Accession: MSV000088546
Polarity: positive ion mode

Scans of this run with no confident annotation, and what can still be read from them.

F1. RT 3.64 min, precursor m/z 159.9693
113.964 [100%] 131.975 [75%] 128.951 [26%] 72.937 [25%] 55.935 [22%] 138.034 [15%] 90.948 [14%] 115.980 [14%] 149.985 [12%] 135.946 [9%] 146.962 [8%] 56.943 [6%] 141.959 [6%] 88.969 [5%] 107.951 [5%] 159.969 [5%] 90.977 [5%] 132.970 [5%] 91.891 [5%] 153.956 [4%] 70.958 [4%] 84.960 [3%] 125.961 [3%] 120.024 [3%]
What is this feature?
Reads as inorganic or metal-containing ion.

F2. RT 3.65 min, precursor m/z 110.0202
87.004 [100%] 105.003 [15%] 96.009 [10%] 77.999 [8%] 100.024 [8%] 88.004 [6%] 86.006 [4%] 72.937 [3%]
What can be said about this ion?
Probably not a sample metabolite as such: magnesium adduct ion, MgC2H4N3O+.

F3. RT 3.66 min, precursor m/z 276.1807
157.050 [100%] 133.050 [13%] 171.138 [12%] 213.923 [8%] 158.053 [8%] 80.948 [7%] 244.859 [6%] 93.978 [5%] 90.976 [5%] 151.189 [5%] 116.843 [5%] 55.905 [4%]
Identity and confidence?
Likely formula C13H22O5 ([M+NH4]+, ion C13H26NO5+). Much of the strong signal is not assigned to this ion.
